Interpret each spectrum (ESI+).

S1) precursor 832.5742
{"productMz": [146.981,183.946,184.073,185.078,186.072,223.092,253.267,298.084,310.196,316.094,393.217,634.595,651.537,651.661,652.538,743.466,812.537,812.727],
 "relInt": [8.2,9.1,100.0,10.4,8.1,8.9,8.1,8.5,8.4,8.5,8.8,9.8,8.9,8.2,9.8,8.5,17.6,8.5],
 "label": ["","","","","","","","C13H17NO5P+","","C13H19NO6P+","C22H34O4P+","","","","","","",""]}
-> C44H83NO11P+; most likely C44H82NO11P as [M+H]+. No structure assigned. A better scan would help confirm this. Estimated probability 0.75. Eluted at 500 s.
Candidates for C44H82NO11P [M+H]+, with the chance of each: p-isopgf2-pc, CCCCCCCCCCCCCCCC(=O)OCC(COP(=O)([O-])OCC[N+](C)(C)C)OC(=O)CCCC=CCC1C(O)CC(O)C1C=CC(O)CCCCC 0.15; none of these 0.85

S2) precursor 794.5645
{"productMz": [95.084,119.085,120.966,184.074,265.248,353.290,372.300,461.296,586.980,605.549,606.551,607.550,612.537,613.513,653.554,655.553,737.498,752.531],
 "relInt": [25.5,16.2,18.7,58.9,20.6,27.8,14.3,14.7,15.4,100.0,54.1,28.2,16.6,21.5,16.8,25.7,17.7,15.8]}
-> By mass alone: 119.085 C9H11+. No formula scored well. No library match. Eluted at 503 s.

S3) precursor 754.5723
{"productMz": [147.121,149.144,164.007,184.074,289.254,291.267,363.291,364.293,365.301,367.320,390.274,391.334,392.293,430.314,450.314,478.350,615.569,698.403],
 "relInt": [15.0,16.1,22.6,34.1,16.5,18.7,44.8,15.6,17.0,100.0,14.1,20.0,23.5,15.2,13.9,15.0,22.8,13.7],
 "label": ["","","","","C20H33O+","C20H35O+","C23H39O3+","","","C23H43O3+","","","","","C26H45NO3P+","","C41H75O3+",""]}
-> Ion formula probably C43H81NO7P+. Class: Glycerophospholipids. Estimated probability 0.85. Eluted at 506 s.

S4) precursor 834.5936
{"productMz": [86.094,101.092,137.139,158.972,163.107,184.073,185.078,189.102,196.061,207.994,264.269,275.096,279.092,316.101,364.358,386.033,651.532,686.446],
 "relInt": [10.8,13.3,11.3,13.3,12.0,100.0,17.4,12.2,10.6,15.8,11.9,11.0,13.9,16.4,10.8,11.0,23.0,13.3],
 "label": ["","","","C4H2NO4P+•","","","","","C9H10NO4+","","C18H34N+","","","","C24H46NO+","","",""]}
-> Tentatively the lipid PC 40:6 (C48H84NO8P, [M+H]+). A better scan would help confirm this. Estimated probability 0.65. Eluted at 506 s.

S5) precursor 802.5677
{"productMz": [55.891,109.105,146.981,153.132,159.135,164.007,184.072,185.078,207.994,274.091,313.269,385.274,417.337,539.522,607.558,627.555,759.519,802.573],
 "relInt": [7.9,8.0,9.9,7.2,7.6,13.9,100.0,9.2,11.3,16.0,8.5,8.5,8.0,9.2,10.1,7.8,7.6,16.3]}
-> No formula scored well. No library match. Eluted at 508 s.

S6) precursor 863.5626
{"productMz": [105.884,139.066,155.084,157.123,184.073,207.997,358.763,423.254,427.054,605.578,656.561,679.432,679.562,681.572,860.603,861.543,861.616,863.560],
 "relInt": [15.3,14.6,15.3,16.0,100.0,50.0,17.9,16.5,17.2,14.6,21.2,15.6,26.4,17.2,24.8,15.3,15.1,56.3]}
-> Tentatively the lipid PC 40:8;O2 (C48H80NO10P, [M+H]+). The selected precursor is its M+1 isotope peak. Estimated probability 0.54. Eluted at 524 s.

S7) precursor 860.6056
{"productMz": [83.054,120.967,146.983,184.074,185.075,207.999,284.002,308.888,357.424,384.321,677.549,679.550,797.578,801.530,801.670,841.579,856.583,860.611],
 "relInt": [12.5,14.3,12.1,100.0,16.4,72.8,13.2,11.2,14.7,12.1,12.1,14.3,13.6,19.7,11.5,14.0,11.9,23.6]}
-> Mass differences fit C3H9N to 801.530. No formula scored well. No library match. Eluted at 544 s.

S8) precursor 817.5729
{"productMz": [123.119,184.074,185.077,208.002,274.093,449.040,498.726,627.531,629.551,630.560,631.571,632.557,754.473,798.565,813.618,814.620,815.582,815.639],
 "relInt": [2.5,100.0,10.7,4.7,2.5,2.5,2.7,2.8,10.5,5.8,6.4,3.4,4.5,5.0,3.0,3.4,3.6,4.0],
 "label": ["","","","","","","","","","C37H77NO4P+","","","","","","","",""]}
-> Ion formula probably C43H82N2O10P+. A better scan would help confirm this. Estimated probability 0.73. Eluted at 545 s.

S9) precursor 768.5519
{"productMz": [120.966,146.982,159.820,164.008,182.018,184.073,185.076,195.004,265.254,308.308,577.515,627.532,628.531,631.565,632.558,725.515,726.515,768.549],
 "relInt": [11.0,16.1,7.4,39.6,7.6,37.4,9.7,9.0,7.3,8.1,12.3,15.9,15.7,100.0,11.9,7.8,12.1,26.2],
 "label": ["","C2H5NaO4P+","","C2H8NNaO4P+","C2H10NNaO5P+","","","C3H9NaO6P+","C18H33O+","","C35H70NaO4+","C39H72NaO4+","","C39H76NaO4+","","","","precursor"]}
-> Ion formula probably C41H80NNaO8P+. Class: Glycerophospholipids. Estimated probability 0.74. Eluted at 549 s.

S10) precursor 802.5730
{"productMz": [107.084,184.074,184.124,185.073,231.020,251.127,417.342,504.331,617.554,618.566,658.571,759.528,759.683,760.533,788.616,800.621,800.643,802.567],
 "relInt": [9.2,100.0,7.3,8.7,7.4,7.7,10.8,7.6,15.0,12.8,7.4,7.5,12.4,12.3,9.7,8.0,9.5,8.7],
 "label": ["","","","","","C14H19O4+","","","","","","C43H77NaO7P+","","C43H78NaO7P+•","","","","precursor"]}
-> Ion formula probably C45H82NNaO7P+. Another ion of the same compound would help confirm this. Estimated probability 0.70. Eluted at 568 s.

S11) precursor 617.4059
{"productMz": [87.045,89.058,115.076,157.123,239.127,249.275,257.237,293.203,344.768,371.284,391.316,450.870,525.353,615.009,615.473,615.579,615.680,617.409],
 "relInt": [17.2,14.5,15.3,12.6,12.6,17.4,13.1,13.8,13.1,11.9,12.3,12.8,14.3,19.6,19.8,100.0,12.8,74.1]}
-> By mass alone: 157.123 C9H17O2+, 115.076 C6H11O2+, 87.045 C4H7O2+. No formula scored well. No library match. Eluted at 599 s.

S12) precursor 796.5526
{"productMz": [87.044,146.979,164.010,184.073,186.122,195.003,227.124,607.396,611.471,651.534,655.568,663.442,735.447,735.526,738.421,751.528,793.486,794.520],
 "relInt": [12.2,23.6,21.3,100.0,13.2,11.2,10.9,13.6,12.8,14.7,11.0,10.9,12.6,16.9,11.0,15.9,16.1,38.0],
 "label": ["C4H7O2+","C3HNO6+•","C4H7NO4P+","","","","","C31H60O9P+","C42H61NO2+•","","C43H75O4+","","","","","C43H76O8P+","",""]}
-> Ion formula probably C44H79NO9P+. A better scan would help confirm this. Estimated probability 0.58. Eluted at 606 s.

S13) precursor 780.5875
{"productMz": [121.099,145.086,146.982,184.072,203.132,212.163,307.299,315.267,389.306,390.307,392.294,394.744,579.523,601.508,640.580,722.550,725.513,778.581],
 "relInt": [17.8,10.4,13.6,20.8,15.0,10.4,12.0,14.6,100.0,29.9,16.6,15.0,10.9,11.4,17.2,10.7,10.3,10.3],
 "label": ["","C7H13O3+","","","","C12H22NO2+","C21H39O+","C22H35O+","C25H41O3+","","","","","","C39H79NO3P+","C42H77NO6P+","",""]}
-> Ion formula probably C45H83NO7P+. Class: Glycerophospholipids. Estimated probability 0.88. Eluted at 626 s.

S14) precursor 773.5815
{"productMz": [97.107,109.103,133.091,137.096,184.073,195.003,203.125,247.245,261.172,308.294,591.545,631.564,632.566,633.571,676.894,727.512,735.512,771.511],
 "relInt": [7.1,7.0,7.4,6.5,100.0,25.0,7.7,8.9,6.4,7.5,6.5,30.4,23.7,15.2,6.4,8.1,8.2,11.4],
 "label": ["","","","C9H13O+","","","","","","C20H38NO+","","","","","","","",""]}
-> Ion formula probably C42H82N2O8P+. Estimated probability 0.58. Eluted at 632 s.

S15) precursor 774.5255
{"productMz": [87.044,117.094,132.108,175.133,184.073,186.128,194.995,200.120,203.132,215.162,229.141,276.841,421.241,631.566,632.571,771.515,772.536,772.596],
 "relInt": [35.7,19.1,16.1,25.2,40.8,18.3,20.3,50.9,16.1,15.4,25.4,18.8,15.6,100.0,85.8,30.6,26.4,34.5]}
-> By mass alone: 87.044 C4H7O2+. No formula scored well. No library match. Eluted at 636 s.

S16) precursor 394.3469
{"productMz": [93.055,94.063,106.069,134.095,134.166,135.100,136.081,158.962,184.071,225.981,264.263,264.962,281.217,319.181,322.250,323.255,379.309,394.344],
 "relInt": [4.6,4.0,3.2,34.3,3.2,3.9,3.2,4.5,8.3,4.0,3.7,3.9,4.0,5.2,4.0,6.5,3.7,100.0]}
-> Ion formula probably C28H44N+. Eluted at 639 s.

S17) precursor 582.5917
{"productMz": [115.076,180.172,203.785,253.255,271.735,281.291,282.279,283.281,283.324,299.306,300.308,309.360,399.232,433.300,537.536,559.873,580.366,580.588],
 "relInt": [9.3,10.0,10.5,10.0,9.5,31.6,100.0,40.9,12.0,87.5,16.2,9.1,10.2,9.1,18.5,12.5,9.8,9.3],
 "label": ["C6H11O2+","","","","","","C18H36NO+","","","C18H39N2O+","","","","","C34H69N2O2+","","",""]}
-> Ion formula probably C36H76N3O2+. Estimated probability 0.58. Eluted at 641 s.

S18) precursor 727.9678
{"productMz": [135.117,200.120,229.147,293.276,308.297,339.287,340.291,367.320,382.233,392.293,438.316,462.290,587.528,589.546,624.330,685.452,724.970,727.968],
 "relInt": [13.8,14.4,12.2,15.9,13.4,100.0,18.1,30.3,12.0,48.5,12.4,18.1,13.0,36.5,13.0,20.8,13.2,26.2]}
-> By mass alone: 135.117 C10H15+. No formula scored well. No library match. Eluted at 643 s.

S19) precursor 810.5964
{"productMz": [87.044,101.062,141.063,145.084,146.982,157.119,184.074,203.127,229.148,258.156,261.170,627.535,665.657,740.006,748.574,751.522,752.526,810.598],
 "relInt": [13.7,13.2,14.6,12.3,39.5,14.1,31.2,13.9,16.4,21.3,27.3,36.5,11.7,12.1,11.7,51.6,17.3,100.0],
 "label": ["C4H7O2+","","","","C2H5NaO4P+","","","C10H19O4+","","","C13H25O5+","","","","","C41H77NaO8P+","","precursor"]}
-> Ion formula probably C44H86NNaO8P+. Class: Glycerophospholipids. Estimated probability 0.54. Eluted at 662 s.

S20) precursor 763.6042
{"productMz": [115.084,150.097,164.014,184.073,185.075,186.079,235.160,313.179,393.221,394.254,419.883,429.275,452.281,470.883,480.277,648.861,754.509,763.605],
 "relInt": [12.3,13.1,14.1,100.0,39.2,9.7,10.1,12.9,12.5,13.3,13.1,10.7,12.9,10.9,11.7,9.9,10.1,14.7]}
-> Ion formula probably C42H85NO8P+. The selected precursor is its M+1 isotope peak. Eluted at 664 s.

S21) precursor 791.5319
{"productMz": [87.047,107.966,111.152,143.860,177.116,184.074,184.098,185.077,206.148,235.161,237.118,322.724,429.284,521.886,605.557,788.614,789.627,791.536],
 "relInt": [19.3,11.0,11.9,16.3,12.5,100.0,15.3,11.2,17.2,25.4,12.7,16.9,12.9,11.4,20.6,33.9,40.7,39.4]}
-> Tentatively the lipid PC 36:8 (C44H72NO8P, [M+NH4]+). Eluted at 706 s.

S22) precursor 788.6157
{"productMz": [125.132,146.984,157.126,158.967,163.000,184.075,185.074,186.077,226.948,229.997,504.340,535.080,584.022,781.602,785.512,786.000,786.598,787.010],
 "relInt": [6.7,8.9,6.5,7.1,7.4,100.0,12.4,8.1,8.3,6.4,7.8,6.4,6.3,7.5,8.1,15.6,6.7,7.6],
 "label": ["C9H17+","C4H4O4P+","","","CH8O7P+","","","","","","","","","","","","",""]}
-> Likely the lipid PC 36:1 (C44H86NO8P, [M+H]+). Estimated probability 0.75. Eluted at 711 s.

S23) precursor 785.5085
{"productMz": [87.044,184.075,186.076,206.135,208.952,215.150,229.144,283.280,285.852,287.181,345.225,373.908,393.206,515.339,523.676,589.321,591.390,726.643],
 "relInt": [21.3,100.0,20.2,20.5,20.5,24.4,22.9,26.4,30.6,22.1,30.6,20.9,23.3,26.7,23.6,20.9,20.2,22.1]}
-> Ion formula probably C39H75N2NaO10P+. Another ion of the same compound would help confirm this. Eluted at 715 s.

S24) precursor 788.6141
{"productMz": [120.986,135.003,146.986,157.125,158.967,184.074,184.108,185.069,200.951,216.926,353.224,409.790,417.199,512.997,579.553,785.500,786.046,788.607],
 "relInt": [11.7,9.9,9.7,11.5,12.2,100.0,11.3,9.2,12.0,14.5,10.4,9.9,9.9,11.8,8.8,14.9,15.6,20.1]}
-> C44H87NO8P+; most likely C44H86NO8P as [M+H]+. No structure assigned. Eluted at 746 s.

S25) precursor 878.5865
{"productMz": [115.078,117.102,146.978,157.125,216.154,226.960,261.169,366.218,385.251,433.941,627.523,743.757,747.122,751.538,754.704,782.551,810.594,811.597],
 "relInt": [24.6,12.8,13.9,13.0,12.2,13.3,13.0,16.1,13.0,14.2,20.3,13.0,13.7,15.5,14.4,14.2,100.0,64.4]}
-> Ion formula probably C47H86NNaO10P+. Another ion of the same compound would help confirm this. Eluted at 790 s.

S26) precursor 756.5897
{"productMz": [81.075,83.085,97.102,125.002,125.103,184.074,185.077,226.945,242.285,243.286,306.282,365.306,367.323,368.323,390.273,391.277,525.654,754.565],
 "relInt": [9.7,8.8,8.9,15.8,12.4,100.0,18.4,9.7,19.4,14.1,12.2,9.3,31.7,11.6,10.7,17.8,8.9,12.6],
 "label": ["","C6H11+","C7H13+","","","","","","C16H36N+","","","C23H41O3+","C26H41N+•","","","","",""]}
-> C43H83NO7P+; most likely C43H82NO7P as [M+H]+. No structure assigned. Class: Glycerophospholipids. Estimated probability 0.75. Eluted at 800 s.

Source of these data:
Source: Mus musculus
Mass spectrometer: maXis
Study design: Metabolomes of organs from germ-free and specific pathogen free female mice were profiled to see how the microbiota shapes the chemistry of many body sites. Tissues were extracted with ethanol-water or methanol-water, with blanks and pooled mixes included.
Health: healthy
Sex: female
Extract: methanol-water (1:1)
Genotype: specific pathogen free
Method: extraction methanol-water (1:1); C18 positive ESI
Study: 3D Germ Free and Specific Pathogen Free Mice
Tags: mouse
Accession: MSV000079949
